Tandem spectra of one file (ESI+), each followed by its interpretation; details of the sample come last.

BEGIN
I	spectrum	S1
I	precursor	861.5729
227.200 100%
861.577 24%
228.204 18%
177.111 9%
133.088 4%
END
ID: Tentatively CCCCCCCCCCCC(=O)OCCOCCOCCOCCOCCOCCOCCOCCOCCOCCOCCOCCOCCOCCOCCO or a related isomer (C42H84O17, [M+H]+). Estimated probability 0.58. It comes off at 375 s.
Possible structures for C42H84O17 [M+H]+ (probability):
CCCCCCCCCCCC(=O)OCCOCCOCCOCCOCCOCCOCCOCCOCCOCCOCCOCCOCCOCCOCCO: 0.58
none of these: 0.42
Assigned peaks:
177.111 C8H17O4+
227.200 C14H27O2+
861.577 C42H85O17+ precursor

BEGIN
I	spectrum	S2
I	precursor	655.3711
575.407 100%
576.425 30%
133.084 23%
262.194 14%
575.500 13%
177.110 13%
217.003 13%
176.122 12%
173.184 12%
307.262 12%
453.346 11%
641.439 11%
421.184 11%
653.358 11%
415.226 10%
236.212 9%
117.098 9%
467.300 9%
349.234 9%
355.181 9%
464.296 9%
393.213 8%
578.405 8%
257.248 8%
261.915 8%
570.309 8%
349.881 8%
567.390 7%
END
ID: Ion formula probably C29H60NaO12S+. This scan alone may not settle the call. It comes off at 387 s.

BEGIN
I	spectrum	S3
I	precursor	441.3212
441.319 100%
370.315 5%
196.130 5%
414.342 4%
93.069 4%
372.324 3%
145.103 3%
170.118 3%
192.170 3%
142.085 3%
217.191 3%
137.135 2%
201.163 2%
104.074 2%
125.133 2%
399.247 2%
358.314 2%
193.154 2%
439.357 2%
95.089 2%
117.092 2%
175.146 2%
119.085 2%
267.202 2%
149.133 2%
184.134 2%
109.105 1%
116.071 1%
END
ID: By mass alone: 149.133 C11H17+, 125.133 C9H17+, 117.092 C6H13O2+, 116.071 C5H10NO2+. It comes off at 474 s.

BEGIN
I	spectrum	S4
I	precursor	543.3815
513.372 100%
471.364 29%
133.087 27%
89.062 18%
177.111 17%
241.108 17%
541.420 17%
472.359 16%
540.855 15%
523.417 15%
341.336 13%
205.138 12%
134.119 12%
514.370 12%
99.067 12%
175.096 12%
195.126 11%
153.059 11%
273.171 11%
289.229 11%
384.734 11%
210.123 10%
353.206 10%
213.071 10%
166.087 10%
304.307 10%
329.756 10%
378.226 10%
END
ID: Losses from the precursor: CH2O to 513.372. By mass alone: 134.119 C6H16NO2+. It comes off at 501 s.

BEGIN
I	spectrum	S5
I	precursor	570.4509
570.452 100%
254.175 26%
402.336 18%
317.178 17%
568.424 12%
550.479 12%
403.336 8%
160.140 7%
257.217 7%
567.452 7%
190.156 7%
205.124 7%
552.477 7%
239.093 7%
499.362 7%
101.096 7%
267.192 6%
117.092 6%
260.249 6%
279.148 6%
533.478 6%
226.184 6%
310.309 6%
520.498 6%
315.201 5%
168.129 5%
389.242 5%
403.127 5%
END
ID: By mass alone: 117.092 C6H13O2+. It comes off at 510 s.

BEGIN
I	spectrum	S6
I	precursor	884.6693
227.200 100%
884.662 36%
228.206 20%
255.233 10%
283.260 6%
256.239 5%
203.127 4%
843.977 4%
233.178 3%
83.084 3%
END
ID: Ion C46H94NO14+, likely [M+NH4]+ of C46H90O14; structure open. This scan alone may not settle the call. Estimated probability 0.87. It comes off at 538 s.
Possible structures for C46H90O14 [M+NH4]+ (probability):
CCCCCCCCCCCC(=O)OCCOCCOCCOCCOCCOCCOCCOCCOCCOCCOCCOC(=O)CCCCCCCCCCC: 0.30
CCCCCCCCCCCCCC(=O)OCCOCCOCCOCCOCCOCCOCCOCCOCCOCCOCCOC(=O)CCCCCCCCC (in silico): 0.06
none of these: 0.64
Assigned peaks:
203.127 C10H19O4+
227.200 C14H27O2+
255.233 C16H31O2+
884.662 C46H94NO14+ precursor

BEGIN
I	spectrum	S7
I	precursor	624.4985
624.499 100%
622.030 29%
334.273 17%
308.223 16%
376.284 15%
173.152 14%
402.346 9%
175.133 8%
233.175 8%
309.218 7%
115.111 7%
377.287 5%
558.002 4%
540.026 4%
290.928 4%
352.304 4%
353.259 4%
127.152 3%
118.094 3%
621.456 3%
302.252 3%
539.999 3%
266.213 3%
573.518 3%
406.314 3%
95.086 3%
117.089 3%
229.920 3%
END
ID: By mass alone: 95.086 C7H11+. It comes off at 545 s.

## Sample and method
Species: Homo sapiens
Acquired on: maXis
Study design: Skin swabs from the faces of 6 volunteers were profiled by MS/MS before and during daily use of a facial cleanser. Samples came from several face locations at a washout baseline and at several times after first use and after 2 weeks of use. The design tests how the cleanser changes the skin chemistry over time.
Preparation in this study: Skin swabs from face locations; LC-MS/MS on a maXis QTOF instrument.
Material: facial skin swab
Treatment: Colgate facial cleanser
Time: day 14, 88 hours after use
Study: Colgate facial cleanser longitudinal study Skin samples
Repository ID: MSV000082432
